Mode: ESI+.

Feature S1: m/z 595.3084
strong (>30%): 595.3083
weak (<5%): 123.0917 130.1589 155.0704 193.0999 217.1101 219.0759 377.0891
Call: Composition C26H52KO12+; not identified further. Another ion of the same compound would help confirm this. Elutes at 235 s.

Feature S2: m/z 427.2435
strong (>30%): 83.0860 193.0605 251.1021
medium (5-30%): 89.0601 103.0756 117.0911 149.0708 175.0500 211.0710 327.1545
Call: Ion formula probably C21H35N2O7+. Confidence 0.81. Elutes at 236 s.
Peak formulas, by exact mass: 327.1545: C15H23N2O6+; 251.1021: C12H15N2O4+; 211.0710: C9H11N2O4+; 193.0605: C9H9N2O3+; 175.0500: C9H7N2O2+; 149.0708: C8H9N2O+; 117.0911: C6H13O2+; 103.0756: C5H11O2+; 89.0601: C4H9O2+; 83.0860: C6H11+

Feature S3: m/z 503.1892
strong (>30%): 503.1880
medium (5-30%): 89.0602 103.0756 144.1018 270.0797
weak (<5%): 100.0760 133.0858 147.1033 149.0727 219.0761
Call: C21H36KO11+; most likely C21H36O11 as [M+K]+. No structure assigned. Another ion of the same compound would help confirm this. Confidence 0.86. Elutes at 236 s.
Peak formulas, by exact mass: 503.1880: C21H36KO11+ (precursor); 149.0727: C8H14K+; 147.1033: C7H15O3+; 133.0858: C6H13O3+; 103.0756: C5H11O2+; 89.0602: C4H9O2+

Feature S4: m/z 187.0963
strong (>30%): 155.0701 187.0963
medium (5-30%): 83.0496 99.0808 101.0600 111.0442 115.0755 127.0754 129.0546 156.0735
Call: C9H15O4+; most likely C9H14O4 as [M+H]+. No structure assigned. Confidence 0.75. Elutes at 236 s.
Peak formulas, by exact mass: 187.0963: C9H15O4+ (precursor); 129.0546: C6H9O3+; 127.0754: C7H11O2+; 115.0755: C6H11O2+; 111.0442: C6H7O2+; 101.0600: C5H9O2+; 99.0808: C6H11O+; 83.0496: C5H7O+

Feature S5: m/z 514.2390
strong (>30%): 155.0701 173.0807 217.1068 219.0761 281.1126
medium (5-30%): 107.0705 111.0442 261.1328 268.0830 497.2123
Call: Ion formula probably C23H36N3O10+. Confidence 0.53. Elutes at 237 s.
Peak formulas, by exact mass: 497.2123: C23H33N2O10+; 281.1126: C13H17N2O5+; 268.0830: C12H14NO6+; 219.0761: C11H11N2O3+; 217.1068: C10H17O5+; 111.0442: C6H7O2+; 107.0705: C4H11O3+

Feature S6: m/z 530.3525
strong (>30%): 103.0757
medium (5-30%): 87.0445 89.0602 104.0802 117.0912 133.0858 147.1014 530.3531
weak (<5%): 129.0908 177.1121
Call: [M+NH4]+ of C24H48O11; best candidate, uncertain: C=CCOCCOCCOCCOCCOCCOCCOCCOCCOCCOCCOC. Confidence 0.55. Elutes at 237 s.
Possible structures for C24H48O11 [M+NH4]+ (probability): C=CCOCCOCCOCCOCCOCCOCCOCCOCCOCCOCCOC, p=0.55; C=COCCCOCCOCCOCCOCCOCCOCCOCCOCCOCCOC, p=0.03; none of these, p=0.42
Peak formulas, by exact mass: 530.3531: C24H52NO11+ (precursor); 147.1014: C7H15O3+; 133.0858: C6H13O3+; 117.0912: C6H13O2+; 103.0757: C5H11O2+; 89.0602: C4H9O2+; 87.0445: C4H7O2+

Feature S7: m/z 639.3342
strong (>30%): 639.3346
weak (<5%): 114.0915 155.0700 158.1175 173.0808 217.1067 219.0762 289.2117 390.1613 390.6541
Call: Composition C28H56KO13+; not identified further. Another ion of the same compound would help confirm this. Elutes at 237 s.

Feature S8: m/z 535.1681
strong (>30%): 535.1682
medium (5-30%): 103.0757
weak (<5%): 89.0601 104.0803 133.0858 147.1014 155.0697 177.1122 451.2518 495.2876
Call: Tentative formulas, best first: C22H31O15+ 0.62. If right, neutral C22H30O15, [M+H]+. Under C22H31O15+: peaks explained: 177.1122 C8H17O4+, 147.1014 C7H15O3+, 133.0858 C6H13O3+, 103.0757 C5H11O2+, 89.0601 C4H9O2+. Elutes at 238 s.

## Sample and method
Organism: Homo sapiens
Mass spectrometer: Q Exactive
Study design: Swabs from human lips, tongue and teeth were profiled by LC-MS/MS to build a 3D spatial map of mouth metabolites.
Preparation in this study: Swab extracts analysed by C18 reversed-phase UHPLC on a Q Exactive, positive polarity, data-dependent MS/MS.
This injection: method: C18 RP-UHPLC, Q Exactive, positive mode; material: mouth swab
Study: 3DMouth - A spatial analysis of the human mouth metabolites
Tags: Human, Swab, Mouth, Teeth
